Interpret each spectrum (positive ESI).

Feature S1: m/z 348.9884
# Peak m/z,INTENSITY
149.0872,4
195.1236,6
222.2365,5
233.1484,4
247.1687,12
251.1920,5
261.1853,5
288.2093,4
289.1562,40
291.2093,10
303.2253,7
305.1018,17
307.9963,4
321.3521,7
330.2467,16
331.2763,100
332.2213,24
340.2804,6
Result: Likely inorganic or metal-containing ion. This scan alone may not settle the call. It comes off at 5297 s.

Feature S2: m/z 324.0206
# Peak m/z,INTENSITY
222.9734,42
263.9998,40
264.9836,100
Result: Likely inorganic or metal-containing ion. This scan alone may not settle the call. It comes off at 5304 s.

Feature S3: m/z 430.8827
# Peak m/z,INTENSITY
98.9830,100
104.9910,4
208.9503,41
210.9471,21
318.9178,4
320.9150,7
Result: Likely inorganic or metal-containing ion. It comes off at 5308 s.

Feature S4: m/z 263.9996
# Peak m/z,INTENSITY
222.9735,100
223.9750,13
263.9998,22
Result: Likely inorganic or metal-containing ion. It comes off at 5313 s.

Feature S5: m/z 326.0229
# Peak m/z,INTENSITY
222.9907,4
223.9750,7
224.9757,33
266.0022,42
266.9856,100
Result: Likely inorganic or metal-containing ion. It comes off at 5324 s.

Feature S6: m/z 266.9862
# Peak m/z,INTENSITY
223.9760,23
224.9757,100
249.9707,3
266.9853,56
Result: Likely inorganic or metal-containing ion. It comes off at 5332 s.

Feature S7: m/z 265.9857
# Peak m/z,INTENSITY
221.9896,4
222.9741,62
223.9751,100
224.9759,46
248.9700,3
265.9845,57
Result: Likely inorganic or metal-containing ion. It comes off at 5347 s.

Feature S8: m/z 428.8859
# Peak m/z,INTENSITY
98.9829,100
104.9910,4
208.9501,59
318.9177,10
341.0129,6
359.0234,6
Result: Likely inorganic or metal-containing ion. It comes off at 5349 s.

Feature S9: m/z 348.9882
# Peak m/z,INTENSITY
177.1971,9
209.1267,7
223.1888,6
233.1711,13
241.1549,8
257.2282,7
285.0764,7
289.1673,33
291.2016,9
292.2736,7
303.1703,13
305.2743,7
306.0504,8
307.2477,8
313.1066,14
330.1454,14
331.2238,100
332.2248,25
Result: Likely inorganic or metal-containing ion. This scan alone may not settle the call. It comes off at 5357 s.

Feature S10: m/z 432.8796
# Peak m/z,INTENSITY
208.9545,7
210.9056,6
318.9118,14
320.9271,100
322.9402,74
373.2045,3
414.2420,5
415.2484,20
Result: Likely inorganic or metal-containing ion. It comes off at 5358 s.

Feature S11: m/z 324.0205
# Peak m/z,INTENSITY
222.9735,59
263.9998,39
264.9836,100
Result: Likely inorganic or metal-containing ion. This scan alone may not settle the call. It comes off at 5366 s.

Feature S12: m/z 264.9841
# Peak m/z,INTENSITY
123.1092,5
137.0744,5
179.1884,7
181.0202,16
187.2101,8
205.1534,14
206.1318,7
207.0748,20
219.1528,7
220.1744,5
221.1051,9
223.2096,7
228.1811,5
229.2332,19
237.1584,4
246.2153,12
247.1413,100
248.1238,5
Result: Likely inorganic or metal-containing ion. This scan alone may not settle the call. It comes off at 5371 s.

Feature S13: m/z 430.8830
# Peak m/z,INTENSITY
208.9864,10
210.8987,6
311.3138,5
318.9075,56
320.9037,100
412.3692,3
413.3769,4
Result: Likely inorganic or metal-containing ion. This scan alone may not settle the call. It comes off at 5372 s.

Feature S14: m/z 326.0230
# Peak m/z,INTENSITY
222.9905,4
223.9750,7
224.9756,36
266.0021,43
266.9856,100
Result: Likely inorganic or metal-containing ion. It comes off at 5387 s.

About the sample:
Organism: Homo sapiens
Acquired on: LTQ Orbitrap Velos
Run details: material: cultured lung cells, lipid extract; treatment: pandemic H1N1 influenza virus (Cal04); method: lipidomics LC-MS/MS, positive mode, C18 column, LTQ Orbitrap Velos; extract: MPLEx chloroform/methanol, organic phase (lipids); time: 0 h; strain: Calu-3
Project: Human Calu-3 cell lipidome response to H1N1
Keywords: omics, lipidomics, H7N9
